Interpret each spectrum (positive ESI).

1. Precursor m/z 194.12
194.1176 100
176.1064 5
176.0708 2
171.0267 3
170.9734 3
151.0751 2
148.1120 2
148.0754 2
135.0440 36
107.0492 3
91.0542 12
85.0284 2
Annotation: No confident match or formula. Elutes at 1.0 min.

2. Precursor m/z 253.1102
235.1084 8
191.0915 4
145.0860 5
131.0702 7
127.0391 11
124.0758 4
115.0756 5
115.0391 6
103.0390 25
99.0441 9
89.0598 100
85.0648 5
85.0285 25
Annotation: Small ions: 145.0860 C7H13O3+, 131.0702 C6H11O3+, 115.0756 C6H11O2+, 103.0390 C4H7O3+, 89.0598 C4H9O2+, 85.0648 C5H9O+. Possible markers: 89.0598 (polyethylene glycol unit). Elutes at 0.9 min.

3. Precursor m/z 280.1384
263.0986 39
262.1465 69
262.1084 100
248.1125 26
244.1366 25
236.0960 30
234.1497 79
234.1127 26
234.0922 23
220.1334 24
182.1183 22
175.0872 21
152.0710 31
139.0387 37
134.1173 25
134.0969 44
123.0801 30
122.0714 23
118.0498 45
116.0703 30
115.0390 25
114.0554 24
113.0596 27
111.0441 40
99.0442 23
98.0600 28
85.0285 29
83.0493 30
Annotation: Small ions: 152.0710 C8H10NO2+, 134.1173 C6H16NO2+, 134.0969 C9H12N+, 122.0714 C6H8N3+, 118.0498 C4H8NO3+, 116.0703 C5H10NO2+, 115.0390 C5H7O3+, 114.0554 C5H8NO2+, 113.0596 C6H9O2+, 111.0441 C6H7O2+, 99.0442 C5H7O2+, 98.0600 C5H8NO+, 85.0285 C4H5O2+, 83.0493 C5H7O+. Elutes at 1.0 min.

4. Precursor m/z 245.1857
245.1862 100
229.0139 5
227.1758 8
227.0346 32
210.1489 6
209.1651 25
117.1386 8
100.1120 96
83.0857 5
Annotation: Small ions: 117.1386 C6H17N2+, 100.1120 C6H14N+, 83.0857 C6H11+. Elutes at 1.1 min.

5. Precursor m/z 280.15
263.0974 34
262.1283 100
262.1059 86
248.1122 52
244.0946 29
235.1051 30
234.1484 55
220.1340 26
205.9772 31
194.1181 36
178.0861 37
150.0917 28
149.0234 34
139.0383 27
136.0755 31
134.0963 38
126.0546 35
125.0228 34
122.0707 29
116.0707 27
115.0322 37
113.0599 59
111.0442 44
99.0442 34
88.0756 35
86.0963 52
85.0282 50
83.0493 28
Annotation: Small ions: 150.0917 C9H12NO+, 116.0707 C5H10NO2+, 113.0599 C6H9O2+, 99.0442 C5H7O2+, 88.0756 C4H10NO+, 86.0963 C5H12N+, 85.0282 C4H5O2+, 83.0493 C5H7O+. Possible markers: 86.0963 (leucine or isoleucine immonium). Elutes at 1.0 min.

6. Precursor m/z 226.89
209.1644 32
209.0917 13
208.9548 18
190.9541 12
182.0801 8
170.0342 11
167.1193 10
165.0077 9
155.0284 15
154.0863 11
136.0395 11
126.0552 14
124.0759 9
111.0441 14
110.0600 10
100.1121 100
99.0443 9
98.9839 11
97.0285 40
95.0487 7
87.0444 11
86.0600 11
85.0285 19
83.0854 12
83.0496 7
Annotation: Reads as inorganic or metal-containing ion. This scan alone may not settle the call. Elutes at 0.8 min.

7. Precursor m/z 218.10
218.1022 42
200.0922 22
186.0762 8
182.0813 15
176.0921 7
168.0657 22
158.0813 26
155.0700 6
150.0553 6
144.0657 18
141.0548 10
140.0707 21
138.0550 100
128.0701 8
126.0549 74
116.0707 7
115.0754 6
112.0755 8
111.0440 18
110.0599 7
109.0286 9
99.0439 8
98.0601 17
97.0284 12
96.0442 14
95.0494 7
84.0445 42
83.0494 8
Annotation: Small ions: 144.0657 C6H10NO3+. Elutes at 0.9 min.

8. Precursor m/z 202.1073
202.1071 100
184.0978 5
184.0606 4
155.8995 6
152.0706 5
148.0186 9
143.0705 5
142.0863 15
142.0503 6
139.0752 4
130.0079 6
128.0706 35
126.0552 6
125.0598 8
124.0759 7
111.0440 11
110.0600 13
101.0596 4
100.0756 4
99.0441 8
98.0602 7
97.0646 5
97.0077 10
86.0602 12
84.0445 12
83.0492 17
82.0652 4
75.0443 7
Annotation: Small ions: 143.0705 C7H11O3+, 142.0863 C7H12NO2+, 142.0503 C6H8NO3+, 128.0706 C6H10NO2+, 126.0552 C6H8NO2+, 125.0598 C7H9O2+, 124.0759 C7H10NO+, 111.0440 C6H7O2+, 110.0600 C6H8NO+, 101.0596 C5H9O2+, 100.0756 C5H10NO+, 99.0441 C5H7O2+, 98.0602 C5H8NO+, 86.0602 C4H8NO+, 84.0445 C4H6NO+, 83.0492 C5H7O+, 82.0652 C5H8N+, 75.0443 C3H7O2+. Possible markers: 84.0445 (glutamate or glutamine fragment). Elutes at 1.0 min.

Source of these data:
Source given for the study: environmental samples
Mass spectrometer: Q Exactive
Preparation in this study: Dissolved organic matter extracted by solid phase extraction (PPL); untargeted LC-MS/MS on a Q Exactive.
This injection: material: coral reef dissolved organic matter (PPL extract); setting: coral reef incubation experiment; extract: solid phase extraction PPL
Study: Coral reef DOM - REACTOME Hawaii 2017
